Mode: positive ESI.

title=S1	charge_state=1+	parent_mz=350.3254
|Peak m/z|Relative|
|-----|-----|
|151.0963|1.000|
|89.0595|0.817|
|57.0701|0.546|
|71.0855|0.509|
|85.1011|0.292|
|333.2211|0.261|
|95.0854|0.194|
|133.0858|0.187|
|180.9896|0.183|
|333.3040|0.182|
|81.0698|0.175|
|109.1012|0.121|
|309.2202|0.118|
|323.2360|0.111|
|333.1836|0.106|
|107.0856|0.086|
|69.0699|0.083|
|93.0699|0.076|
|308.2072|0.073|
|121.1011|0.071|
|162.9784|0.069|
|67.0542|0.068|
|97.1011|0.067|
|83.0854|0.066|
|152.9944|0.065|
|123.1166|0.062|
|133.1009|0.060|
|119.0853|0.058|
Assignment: [M+NH4]+ of C19H40O4; a weak lead is 2-[2-(2-tridecoxyethoxy)ethoxy]ethanol, CCCCCCCCCCCCCOCCOCCOCCO or something close to it. Class: Organooxygen compounds. Retention 7.5 min.
Peak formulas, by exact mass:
  151.0963 C6H15O4+
  133.1009 C10H13+
  123.1166 C9H15+
  121.1011 C9H13+
  119.0853 C9H11+
  109.1012 C8H13+
  107.0856 C8H11+
  97.1011 C7H13+
  95.0854 C7H11+
  93.0699 C7H9+
  85.1011 C6H13+
  83.0854 C6H11+
  81.0698 C6H9+
  71.0855 C5H11+
  69.0699 C5H9+
  67.0542 C5H7+
  57.0701 C4H9+
Possible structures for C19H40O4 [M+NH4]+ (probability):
  2-[2-(2-tridecoxyethoxy)ethoxy]ethanol, CCCCCCCCCCCCCOCCOCCOCCO (0.53)
  2-[2-[2-(11-methyldodecoxy)ethoxy]ethoxy]ethanol, CC(C)CCCCCCCCCCOCCOCCOCCO (0.07)
  something else (0.40)

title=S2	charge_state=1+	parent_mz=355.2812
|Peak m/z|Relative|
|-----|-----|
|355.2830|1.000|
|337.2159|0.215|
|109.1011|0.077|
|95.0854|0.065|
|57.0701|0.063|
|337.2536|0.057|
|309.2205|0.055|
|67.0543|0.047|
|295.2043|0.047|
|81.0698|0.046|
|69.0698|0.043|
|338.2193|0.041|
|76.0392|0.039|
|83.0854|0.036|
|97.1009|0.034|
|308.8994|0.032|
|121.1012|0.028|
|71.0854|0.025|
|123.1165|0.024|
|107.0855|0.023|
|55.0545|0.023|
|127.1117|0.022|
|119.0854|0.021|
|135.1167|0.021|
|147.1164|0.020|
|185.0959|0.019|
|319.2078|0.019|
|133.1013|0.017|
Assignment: Ion formula probably C19H40NaO4+. A better scan would help confirm this. Retention 7.5 min.
Peak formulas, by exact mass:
  355.2830 precursor
  147.1164 C11H15+
  135.1167 C10H15+
  133.1013 C10H13+
  127.1117 C8H15O+
  123.1165 C9H15+
  121.1012 C9H13+
  119.0854 C9H11+
  109.1011 C8H13+
  107.0855 C8H11+
  97.1009 C7H13+
  95.0854 C7H11+
  83.0854 C6H11+
  81.0698 C6H9+
  71.0854 C5H11+
  69.0698 C5H9+
  67.0543 C5H7+
  57.0701 C4H9+
  55.0545 C4H7+

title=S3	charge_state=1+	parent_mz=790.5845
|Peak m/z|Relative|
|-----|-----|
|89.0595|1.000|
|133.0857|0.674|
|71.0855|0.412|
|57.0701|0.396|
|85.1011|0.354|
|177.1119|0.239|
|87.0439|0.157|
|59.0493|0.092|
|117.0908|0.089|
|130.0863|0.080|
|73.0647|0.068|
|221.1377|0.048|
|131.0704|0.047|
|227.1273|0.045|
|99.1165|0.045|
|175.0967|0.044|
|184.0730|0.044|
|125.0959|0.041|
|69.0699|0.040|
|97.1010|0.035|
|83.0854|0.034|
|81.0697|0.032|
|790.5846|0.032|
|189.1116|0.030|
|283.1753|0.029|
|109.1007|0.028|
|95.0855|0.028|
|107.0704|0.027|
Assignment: Likely formula C39H80O14 ([M+NH4]+, ion C39H84NO14+). Class: Organooxygen compounds. Retention 7.5 min.
Peak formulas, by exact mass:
  790.5846 precursor
  227.1273 C12H19O4+
  221.1377 C10H21O5+
  177.1119 C8H17O4+
  175.0967 C8H15O4+
  133.0857 C6H13O3+
  131.0704 C6H11O3+
  125.0959 C8H13O+
  117.0908 C6H13O2+
  99.1165 C7H15+
  89.0595 C4H9O2+
  87.0439 C4H7O2+
  85.1011 C6H13+
  73.0647 C4H9O+
  71.0855 C5H11+
  69.0699 C5H9+
  59.0493 C3H7O+
  57.0701 C4H9+
Possible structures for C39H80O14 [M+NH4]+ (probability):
  CCCCCCCCCCCCCOCCOCCOCCOCCOCCOCCOCCOCCOCCOCCOCCOCCOCCO (0.26)
  CC(C)CCCCCCCCCCOCCOCCOCCOCCOCCOCCOCCOCCOCCOCCOCCOCCOCCO (0.05)
  something else (0.69)

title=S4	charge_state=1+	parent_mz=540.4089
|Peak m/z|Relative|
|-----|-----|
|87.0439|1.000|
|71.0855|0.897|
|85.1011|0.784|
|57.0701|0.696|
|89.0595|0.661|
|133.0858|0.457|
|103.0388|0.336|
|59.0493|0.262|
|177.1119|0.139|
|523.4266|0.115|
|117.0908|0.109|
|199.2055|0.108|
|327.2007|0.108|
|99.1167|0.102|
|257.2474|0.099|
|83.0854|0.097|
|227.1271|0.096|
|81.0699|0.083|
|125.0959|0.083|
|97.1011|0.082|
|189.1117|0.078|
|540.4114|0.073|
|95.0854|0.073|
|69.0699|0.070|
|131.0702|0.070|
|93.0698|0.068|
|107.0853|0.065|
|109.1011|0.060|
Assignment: [M+NH4]+ of C27H54O9; a weak lead is CCCCCCCCCCCCCOCCOCCOCCOCCOCCOCCOCC(=O)O or something close to it. Class: Carboxylic acids and derivatives. Retention 7.6 min.
Peak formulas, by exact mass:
  540.4114 precursor
  327.2007 C14H31O8+
  257.2474 C16H33O2+
  227.1271 C12H19O4+
  199.2055 C13H27O+
  189.1117 C9H17O4+
  177.1119 C8H17O4+
  133.0858 C6H13O3+
  131.0702 C6H11O3+
  125.0959 C8H13O+
  117.0908 C6H13O2+
  109.1011 C8H13+
  107.0853 C8H11+
  103.0388 C4H7O3+
  99.1167 C7H15+
  97.1011 C7H13+
  95.0854 C7H11+
  93.0698 C7H9+
  89.0595 C4H9O2+
  87.0439 C4H7O2+
  85.1011 C6H13+
  83.0854 C6H11+
  81.0699 C6H9+
  71.0855 C5H11+
  69.0699 C5H9+
  59.0493 C3H7O+
  57.0701 C4H9+
Possible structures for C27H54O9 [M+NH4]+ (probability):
  CCCCCCCCCCCCCOCCOCCOCCOCCOCCOCCOCC(=O)O (0.64)
  something else (0.36)

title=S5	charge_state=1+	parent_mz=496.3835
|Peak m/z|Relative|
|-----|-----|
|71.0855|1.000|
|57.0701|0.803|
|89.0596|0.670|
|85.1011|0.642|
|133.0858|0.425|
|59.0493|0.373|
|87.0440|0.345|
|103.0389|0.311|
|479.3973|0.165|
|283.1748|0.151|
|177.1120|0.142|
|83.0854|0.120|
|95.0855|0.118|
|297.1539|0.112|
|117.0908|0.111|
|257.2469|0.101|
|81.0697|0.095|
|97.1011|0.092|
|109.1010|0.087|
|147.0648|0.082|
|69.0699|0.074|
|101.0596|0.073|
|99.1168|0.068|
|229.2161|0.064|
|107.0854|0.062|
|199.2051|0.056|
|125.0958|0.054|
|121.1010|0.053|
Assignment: [M+NH4]+ of C25H50O8; a weak lead is CCCCCCCCCCCCCOCCOCCOCCOCCOCCOCC(=O)O or something close to it. Retention 7.6 min.
Peak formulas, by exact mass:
  297.1539 C12H25O8+
  283.1748 C12H27O7+
  257.2469 C16H33O2+
  229.2161 C14H29O2+
  199.2051 C13H27O+
  177.1120 C8H17O4+
  147.0648 C6H11O4+
  133.0858 C6H13O3+
  125.0958 C8H13O+
  121.1010 C9H13+
  117.0908 C6H13O2+
  109.1010 C8H13+
  107.0854 C8H11+
  103.0389 C4H7O3+
  101.0596 C5H9O2+
  99.1168 C7H15+
  97.1011 C7H13+
  95.0855 C7H11+
  89.0596 C4H9O2+
  87.0440 C4H7O2+
  85.1011 C6H13+
  83.0854 C6H11+
  81.0697 C6H9+
  71.0855 C5H11+
  69.0699 C5H9+
  59.0493 C3H7O+
  57.0701 C4H9+
Possible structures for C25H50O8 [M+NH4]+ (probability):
  CCCCCCCCCCCCCOCCOCCOCCOCCOCCOCC(=O)O (0.56)
  something else (0.44)

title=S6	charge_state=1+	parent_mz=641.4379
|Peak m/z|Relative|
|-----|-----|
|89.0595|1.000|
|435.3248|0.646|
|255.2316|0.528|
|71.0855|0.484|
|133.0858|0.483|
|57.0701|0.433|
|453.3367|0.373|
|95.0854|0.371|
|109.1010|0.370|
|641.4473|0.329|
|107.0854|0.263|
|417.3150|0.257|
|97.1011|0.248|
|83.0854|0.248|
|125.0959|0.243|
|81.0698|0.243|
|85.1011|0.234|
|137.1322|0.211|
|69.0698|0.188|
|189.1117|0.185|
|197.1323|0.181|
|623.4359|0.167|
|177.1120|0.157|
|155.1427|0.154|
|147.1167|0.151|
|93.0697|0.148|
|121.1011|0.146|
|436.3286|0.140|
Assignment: Ion formula probably C39H61O7+. A better scan would help confirm this. Retention 7.6 min.
Peak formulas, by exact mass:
  641.4473 precursor
  453.3367 C30H45O3+
  435.3248 C30H43O2+
  417.3150 C30H41O+
  255.2316 C16H31O2+
  197.1323 C15H17+
  189.1117 C9H17O4+
  155.1427 C10H19O+
  147.1167 C11H15+
  137.1322 C10H17+
  125.0959 C8H13O+
  121.1011 C9H13+
  109.1010 C8H13+
  107.0854 C8H11+
  97.1011 C7H13+
  95.0854 C7H11+
  93.0697 C7H9+
  85.1011 C6H13+
  83.0854 C6H11+
  81.0698 C6H9+
  71.0855 C5H11+
  69.0698 C5H9+
  57.0701 C4H9+

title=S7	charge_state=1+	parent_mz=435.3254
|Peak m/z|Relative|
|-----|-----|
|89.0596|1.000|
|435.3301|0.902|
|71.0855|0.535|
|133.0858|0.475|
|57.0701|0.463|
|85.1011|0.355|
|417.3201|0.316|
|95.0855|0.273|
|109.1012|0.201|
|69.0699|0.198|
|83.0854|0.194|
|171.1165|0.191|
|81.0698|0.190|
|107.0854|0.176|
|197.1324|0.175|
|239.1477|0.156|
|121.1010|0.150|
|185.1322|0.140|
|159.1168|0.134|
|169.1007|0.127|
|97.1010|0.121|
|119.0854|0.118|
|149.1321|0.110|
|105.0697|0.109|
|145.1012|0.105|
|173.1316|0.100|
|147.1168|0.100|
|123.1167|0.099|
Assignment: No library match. No confident formula. Low-mass fragments fit 173.1316 C13H17+, 171.1165 C13H15+, 169.1007 C13H13+, 159.1168 C12H15+, 149.1321 C11H17+, 147.1168 C11H15+, 145.1012 C11H13+, 133.0858 C6H13O3+, 123.1167 C9H15+, 121.1010 C9H13+, 119.0854 C9H11+, 109.1012 C8H13+, 107.0854 C8H11+, 105.0697 C8H9+, 97.1010 C7H13+, 95.0855 C7H11+, 89.0596 C4H9O2+, 85.1011 C6H13+, 83.0854 C6H11+, 81.0698 C6H9+, 71.0855 C5H11+, 69.0699 C5H9+, 57.0701 C4H9+. Retention 7.6 min.

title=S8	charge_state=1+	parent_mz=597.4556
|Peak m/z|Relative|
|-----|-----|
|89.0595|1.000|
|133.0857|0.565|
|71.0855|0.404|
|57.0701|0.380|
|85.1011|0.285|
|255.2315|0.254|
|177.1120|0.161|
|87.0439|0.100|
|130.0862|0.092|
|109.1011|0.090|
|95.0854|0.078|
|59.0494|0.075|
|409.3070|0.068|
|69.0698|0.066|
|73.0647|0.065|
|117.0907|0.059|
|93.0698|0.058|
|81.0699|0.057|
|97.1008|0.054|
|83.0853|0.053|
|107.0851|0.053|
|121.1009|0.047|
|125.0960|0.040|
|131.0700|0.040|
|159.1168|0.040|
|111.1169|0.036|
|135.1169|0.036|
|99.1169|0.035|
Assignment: Likely formula C31H64O10 ([M+H]+, ion C31H65O10+). Class: Organooxygen compounds. Retention 7.6 min.
Peak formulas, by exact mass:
  255.2315 C16H31O2+
  177.1120 C8H17O4+
  133.0857 C6H13O3+
  125.0960 C8H13O+
  121.1009 C9H13+
  117.0907 C6H13O2+
  109.1011 C8H13+
  107.0851 C8H11+
  97.1008 C7H13+
  95.0854 C7H11+
  93.0698 C7H9+
  89.0595 C4H9O2+
  87.0439 C4H7O2+
  85.1011 C6H13+
  83.0853 C6H11+
  81.0699 C6H9+
  73.0647 C4H9O+
  71.0855 C5H11+
  69.0698 C5H9+
  59.0494 C3H7O+
  57.0701 C4H9+
Possible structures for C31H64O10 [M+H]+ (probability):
  CCCCCCCCCCCCCOCCOCCOCCOCCOCCOCCOCCOCCOCCO (0.29)
  CC(C)CCCCCCCCCCOCCOCCOCCOCCOCCOCCOCCOCCOCCO (0.05)
  something else (0.66)

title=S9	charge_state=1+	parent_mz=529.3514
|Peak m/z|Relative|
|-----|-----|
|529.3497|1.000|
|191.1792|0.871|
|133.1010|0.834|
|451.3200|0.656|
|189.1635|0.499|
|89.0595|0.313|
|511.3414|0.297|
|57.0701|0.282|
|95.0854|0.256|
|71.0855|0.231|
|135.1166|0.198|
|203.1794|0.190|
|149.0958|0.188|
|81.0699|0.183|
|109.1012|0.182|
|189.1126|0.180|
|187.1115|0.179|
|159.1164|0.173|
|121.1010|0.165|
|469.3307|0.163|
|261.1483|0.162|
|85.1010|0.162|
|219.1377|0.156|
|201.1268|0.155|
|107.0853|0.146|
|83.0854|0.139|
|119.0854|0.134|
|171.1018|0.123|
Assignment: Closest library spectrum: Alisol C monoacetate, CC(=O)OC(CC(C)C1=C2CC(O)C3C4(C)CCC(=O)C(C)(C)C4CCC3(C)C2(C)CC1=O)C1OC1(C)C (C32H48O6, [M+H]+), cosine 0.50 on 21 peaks; too weak to name it. No confident formula. Precursor loses H2O to 511.3414, C2H4O2 to 469.3307. Low-mass fragments fit 171.1018 C9H15O3+, 159.1164 C12H15+, 149.0958 C10H13O+, 135.1166 C10H15+, 133.1010 C10H13+, 121.1010 C9H13+, 119.0854 C9H11+, 109.1012 C8H13+, 107.0853 C8H11+, 95.0854 C7H11+, 89.0595 C4H9O2+, 85.1010 C6H13+, 83.0854 C6H11+, 81.0699 C6H9+, 71.0855 C5H11+, 57.0701 C4H9+. Retention 7.6 min.

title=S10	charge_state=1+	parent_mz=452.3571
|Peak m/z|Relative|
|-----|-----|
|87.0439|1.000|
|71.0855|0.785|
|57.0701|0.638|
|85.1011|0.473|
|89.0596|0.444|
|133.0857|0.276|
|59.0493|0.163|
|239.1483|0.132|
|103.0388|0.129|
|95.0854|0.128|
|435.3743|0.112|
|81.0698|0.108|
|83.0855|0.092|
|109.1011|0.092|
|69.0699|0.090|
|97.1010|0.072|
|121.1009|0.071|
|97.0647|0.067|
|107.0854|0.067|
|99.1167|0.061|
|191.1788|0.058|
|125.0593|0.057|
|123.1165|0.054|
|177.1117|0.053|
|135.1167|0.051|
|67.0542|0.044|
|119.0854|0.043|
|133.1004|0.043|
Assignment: Ion formula probably C23H50NO7+. Retention 7.6 min.
Peak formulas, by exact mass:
  239.1483 C10H23O6+
  191.1788 C14H23+
  177.1117 C8H17O4+
  135.1167 C10H15+
  133.1004 C10H13+
  133.0857 C6H13O3+
  125.0593 C7H9O2+
  123.1165 C9H15+
  121.1009 C9H13+
  119.0854 C9H11+
  109.1011 C8H13+
  107.0854 C8H11+
  103.0388 C4H7O3+
  99.1167 C7H15+
  97.1010 C7H13+
  97.0647 C6H9O+
  95.0854 C7H11+
  89.0596 C4H9O2+
  87.0439 C4H7O2+
  85.1011 C6H13+
  83.0855 C6H11+
  81.0698 C6H9+
  71.0855 C5H11+
  69.0699 C5H9+
  67.0542 C5H7+
  59.0493 C3H7O+
  57.0701 C4H9+
Possible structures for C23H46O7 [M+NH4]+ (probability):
  CCCCCCCCCCCCCOC(=O)COCCOCCOCCOCCO (0.10)
  CCCCCCCCCCCCCOCCOCCOCCOCCOCC(=O)O (0.06)
  C=CCCCCCCCCCOCCOCCOCCOCCOCCOCCO (0.04)
  something else (0.80)

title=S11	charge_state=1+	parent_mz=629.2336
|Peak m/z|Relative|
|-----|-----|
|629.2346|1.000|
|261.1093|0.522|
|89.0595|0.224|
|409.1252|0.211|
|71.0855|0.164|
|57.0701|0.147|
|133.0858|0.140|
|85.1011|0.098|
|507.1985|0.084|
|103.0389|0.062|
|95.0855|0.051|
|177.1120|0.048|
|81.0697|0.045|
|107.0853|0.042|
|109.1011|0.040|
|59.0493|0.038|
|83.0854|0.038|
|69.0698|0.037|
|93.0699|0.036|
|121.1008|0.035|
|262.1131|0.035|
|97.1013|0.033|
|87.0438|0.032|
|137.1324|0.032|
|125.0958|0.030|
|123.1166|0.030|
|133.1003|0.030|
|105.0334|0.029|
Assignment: Likely formula C34H38O10 ([M+Na]+, ion C34H38NaO10+). A better scan would help confirm this. Retention 7.7 min.
Peak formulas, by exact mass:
  629.2346 precursor
  507.1985 C27H32NaO8+
  409.1252 C21H22NaO7+
  261.1093 C13H18NaO4+
  137.1324 C10H17+
  133.1003 C10H13+
  125.0958 C8H13O+
  123.1166 C9H15+
  121.1008 C9H13+
  109.1011 C8H13+
  107.0853 C8H11+
  105.0334 C7H5O+
  103.0389 C4H7O3+
  97.1013 C7H13+
  95.0855 C7H11+
  93.0699 C7H9+
  87.0438 C4H7O2+
  85.1011 C6H13+
  83.0854 C6H11+
  81.0697 C6H9+
  71.0855 C5H11+
  69.0698 C5H9+
  59.0493 C3H7O+
  57.0701 C4H9+

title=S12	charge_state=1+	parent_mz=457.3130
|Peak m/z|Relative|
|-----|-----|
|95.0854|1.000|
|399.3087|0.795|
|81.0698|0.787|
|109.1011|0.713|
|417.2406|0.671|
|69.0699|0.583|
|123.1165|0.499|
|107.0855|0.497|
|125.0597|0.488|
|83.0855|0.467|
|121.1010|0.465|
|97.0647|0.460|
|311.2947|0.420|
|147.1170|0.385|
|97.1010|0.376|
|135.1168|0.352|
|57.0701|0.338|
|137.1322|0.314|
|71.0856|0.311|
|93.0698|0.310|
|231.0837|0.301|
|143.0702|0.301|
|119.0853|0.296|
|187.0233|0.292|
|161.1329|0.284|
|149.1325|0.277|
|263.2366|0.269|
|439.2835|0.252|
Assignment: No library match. No confident formula. Low-mass fragments fit 149.1325 C11H17+, 147.1170 C11H15+, 143.0702 C7H11O3+, 137.1322 C10H17+, 135.1168 C10H15+, 125.0597 C7H9O2+, 123.1165 C9H15+, 121.1010 C9H13+, 119.0853 C9H11+, 109.1011 C8H13+, 107.0855 C8H11+, 97.1010 C7H13+, 97.0647 C6H9O+, 95.0854 C7H11+, 93.0698 C7H9+, 83.0855 C6H11+, 81.0698 C6H9+, 71.0856 C5H11+, 69.0699 C5H9+, 57.0701 C4H9+. Retention 7.7 min.

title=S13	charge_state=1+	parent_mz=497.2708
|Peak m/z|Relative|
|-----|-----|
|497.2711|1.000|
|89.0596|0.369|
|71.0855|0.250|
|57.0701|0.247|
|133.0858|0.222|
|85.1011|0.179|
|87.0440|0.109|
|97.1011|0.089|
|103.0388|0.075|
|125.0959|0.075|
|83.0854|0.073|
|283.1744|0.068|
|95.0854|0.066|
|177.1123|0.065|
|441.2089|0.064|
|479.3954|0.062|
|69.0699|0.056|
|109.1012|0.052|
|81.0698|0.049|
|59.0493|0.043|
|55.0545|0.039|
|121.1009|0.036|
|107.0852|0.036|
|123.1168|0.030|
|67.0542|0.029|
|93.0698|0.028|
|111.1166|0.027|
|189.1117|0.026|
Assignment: Likely formula C24H42O9 ([M+Na]+, ion C24H42NaO9+). A better scan would help confirm this. Retention 7.7 min.
Peak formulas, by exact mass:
  497.2711 precursor
  441.2089 C20H34NaO9+ loss of C4H8
  283.1744 C12H27O7+
  189.1117 C9H17O4+
  177.1123 C8H17O4+
  133.0858 C6H13O3+
  125.0959 C8H13O+
  123.1168 C9H15+
  121.1009 C9H13+
  111.1166 C8H15+
  109.1012 C8H13+
  107.0852 C8H11+
  103.0388 C4H7O3+
  97.1011 C7H13+
  95.0854 C7H11+
  93.0698 C7H9+
  89.0596 C4H9O2+
  87.0440 C4H7O2+
  85.1011 C6H13+
  83.0854 C6H11+
  81.0698 C6H9+
  71.0855 C5H11+
  69.0699 C5H9+
  67.0542 C5H7+
  59.0493 C3H7O+
  57.0701 C4H9+
  55.0545 C4H7+

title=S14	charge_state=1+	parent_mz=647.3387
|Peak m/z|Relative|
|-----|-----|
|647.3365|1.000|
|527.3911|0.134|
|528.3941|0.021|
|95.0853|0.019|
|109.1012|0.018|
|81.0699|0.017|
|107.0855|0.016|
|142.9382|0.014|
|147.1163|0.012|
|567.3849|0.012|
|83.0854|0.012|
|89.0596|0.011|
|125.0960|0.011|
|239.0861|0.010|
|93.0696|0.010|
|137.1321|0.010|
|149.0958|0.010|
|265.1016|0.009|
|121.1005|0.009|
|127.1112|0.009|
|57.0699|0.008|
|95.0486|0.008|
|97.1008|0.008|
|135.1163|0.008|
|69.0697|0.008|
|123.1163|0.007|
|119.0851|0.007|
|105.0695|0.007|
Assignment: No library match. No confident formula. Low-mass fragments fit 149.0958 C10H13O+, 147.1163 C11H15+, 137.1321 C10H17+, 135.1163 C10H15+, 127.1112 C8H15O+, 125.0960 C8H13O+, 123.1163 C9H15+, 121.1005 C9H13+, 119.0851 C9H11+, 109.1012 C8H13+, 107.0855 C8H11+, 105.0695 C8H9+, 97.1008 C7H13+, 95.0853 C7H11+, 95.0486 C6H7O+, 93.0696 C7H9+, 89.0596 C4H9O2+, 83.0854 C6H11+, 81.0699 C6H9+, 69.0697 C5H9+, 57.0699 C4H9+. Retention 7.7 min.

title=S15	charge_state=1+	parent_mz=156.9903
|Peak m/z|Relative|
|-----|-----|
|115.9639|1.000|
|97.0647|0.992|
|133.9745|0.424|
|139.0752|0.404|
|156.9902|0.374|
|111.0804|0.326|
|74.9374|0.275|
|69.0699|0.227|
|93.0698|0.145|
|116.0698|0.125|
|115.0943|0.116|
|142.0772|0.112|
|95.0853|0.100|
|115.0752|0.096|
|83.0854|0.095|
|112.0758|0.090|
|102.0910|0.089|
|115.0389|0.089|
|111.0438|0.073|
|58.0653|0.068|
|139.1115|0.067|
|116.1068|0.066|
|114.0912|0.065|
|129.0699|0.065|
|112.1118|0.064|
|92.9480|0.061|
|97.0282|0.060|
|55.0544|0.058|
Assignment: Reads as inorganic or metal-containing ion. A better scan would help confirm this. Retention 7.7 min.

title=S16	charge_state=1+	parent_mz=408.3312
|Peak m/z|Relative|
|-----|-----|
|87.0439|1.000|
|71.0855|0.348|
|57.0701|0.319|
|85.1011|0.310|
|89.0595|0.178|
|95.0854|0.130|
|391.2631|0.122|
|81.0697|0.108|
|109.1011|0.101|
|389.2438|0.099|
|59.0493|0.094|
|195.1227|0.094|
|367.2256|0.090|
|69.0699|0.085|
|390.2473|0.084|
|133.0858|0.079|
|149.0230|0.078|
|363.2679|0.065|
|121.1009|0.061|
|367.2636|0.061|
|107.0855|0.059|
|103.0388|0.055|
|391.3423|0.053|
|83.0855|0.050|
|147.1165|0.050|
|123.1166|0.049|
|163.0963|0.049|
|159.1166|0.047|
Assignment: Ion formula probably C21H46NO6+. Retention 7.7 min.
Peak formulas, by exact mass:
  195.1227 C8H19O5+
  163.0963 C7H15O4+
  159.1166 C12H15+
  147.1165 C11H15+
  123.1166 C9H15+
  121.1009 C9H13+
  109.1011 C8H13+
  107.0855 C8H11+
  103.0388 C4H7O3+
  95.0854 C7H11+
  87.0439 C4H7O2+
  85.1011 C6H13+
  83.0855 C6H11+
  81.0697 C6H9+
  71.0855 C5H11+
  69.0699 C5H9+
  59.0493 C3H7O+
  57.0701 C4H9+

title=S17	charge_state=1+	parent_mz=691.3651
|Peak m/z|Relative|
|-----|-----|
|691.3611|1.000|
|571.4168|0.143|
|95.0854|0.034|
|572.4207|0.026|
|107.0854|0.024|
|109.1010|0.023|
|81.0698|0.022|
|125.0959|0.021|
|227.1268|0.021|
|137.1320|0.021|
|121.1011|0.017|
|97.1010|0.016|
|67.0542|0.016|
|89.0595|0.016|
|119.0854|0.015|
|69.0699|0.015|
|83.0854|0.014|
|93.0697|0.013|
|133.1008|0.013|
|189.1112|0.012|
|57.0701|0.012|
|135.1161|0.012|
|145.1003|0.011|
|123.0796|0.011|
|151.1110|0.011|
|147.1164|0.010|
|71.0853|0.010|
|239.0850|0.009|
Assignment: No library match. No confident formula. Low-mass fragments fit 147.1164 C11H15+, 137.1320 C10H17+, 135.1161 C10H15+, 133.1008 C10H13+, 125.0959 C8H13O+, 121.1011 C9H13+, 119.0854 C9H11+, 109.1010 C8H13+, 107.0854 C8H11+, 97.1010 C7H13+, 95.0854 C7H11+, 93.0697 C7H9+, 89.0595 C4H9O2+, 83.0854 C6H11+, 81.0698 C6H9+, 71.0853 C5H11+, 69.0699 C5H9+, 67.0542 C5H7+, 57.0701 C4H9+. Retention 7.7 min.

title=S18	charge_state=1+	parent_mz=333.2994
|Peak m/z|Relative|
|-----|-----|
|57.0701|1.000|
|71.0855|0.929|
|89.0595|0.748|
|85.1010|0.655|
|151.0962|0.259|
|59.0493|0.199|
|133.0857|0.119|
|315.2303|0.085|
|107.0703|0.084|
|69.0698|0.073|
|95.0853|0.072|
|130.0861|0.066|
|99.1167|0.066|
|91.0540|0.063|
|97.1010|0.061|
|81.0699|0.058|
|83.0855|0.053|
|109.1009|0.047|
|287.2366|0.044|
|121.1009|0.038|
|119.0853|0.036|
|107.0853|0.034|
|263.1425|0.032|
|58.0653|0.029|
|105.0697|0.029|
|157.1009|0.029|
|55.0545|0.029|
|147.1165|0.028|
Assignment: [M+H]+ of C19H40O4; a weak lead is 2-[2-(2-tridecoxyethoxy)ethoxy]ethanol, CCCCCCCCCCCCCOCCOCCOCCO or something close to it. Retention 7.7 min.
Peak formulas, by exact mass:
  151.0962 C6H15O4+
  109.1009 C8H13+
  107.0703 C4H11O3+
  99.1167 C7H15+
  97.1010 C7H13+
  95.0853 C7H11+
  91.0540 C7H7+
  85.1010 C6H13+
  83.0855 C6H11+
  81.0699 C6H9+
  71.0855 C5H11+
  69.0698 C5H9+
  59.0493 C3H7O+
  57.0701 C4H9+
Possible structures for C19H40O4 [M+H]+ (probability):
  2-[2-(2-tridecoxyethoxy)ethoxy]ethanol, CCCCCCCCCCCCCOCCOCCOCCO (0.54)
  2-[2-[2-(11-methyldodecoxy)ethoxy]ethoxy]ethanol, CC(C)CCCCCCCCCCOCCOCCOCCO (0.06)
  something else (0.40)

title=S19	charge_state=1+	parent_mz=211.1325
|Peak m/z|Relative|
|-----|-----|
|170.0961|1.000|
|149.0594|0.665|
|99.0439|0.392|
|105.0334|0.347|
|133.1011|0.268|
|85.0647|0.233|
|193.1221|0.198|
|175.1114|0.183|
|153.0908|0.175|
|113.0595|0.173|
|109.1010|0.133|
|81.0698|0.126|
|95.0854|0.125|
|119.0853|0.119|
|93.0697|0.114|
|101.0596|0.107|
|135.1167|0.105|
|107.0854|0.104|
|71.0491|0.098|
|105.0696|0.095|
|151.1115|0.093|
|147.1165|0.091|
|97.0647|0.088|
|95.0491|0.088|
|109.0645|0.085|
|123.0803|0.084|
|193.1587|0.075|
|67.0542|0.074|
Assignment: Likely formula C12H18O3 ([M+H]+, ion C12H19O3+). Retention 7.8 min.
Peak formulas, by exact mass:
  193.1221 C12H17O2+ loss of H2O
  175.1114 C12H15O+ loss of 2 H2O
  153.0908 C9H13O2+ loss of C3H6O
  151.1115 C10H15O+ loss of C2H4O2
  149.0594 C9H9O2+ loss of C3H10O
  147.1165 C11H15+ loss of CH2O2 + H2O
  135.1167 C10H15+ loss of C2H4O3
  133.1011 C10H13+ loss of C2H6O3
  123.0803 C8H11O+ loss of C4H8O2
  119.0853 C9H11+ loss of C3H8O3
  113.0595 C6H9O2+ loss of C6H10O
  109.1010 C8H13+
  109.0645 C7H9O+
  107.0854 C8H11+
  105.0696 C8H9+
  105.0334 C7H5O+
  101.0596 C5H9O2+
  99.0439 C5H7O2+
  97.0647 C6H9O+
  95.0854 C7H11+
  95.0491 C6H7O+
  93.0697 C7H9+
  85.0647 C5H9O+
  81.0698 C6H9+
  71.0491 C4H7O+
  67.0542 C5H7+

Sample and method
Source given for the study: built environment
MS platform: Q Exactive
Sample: setting: teaching building; material: cloth surface swab; extract: 50% ethanol; surface location: elevatorFloor; method: C18 positive ESI Q Exactive Plus
Data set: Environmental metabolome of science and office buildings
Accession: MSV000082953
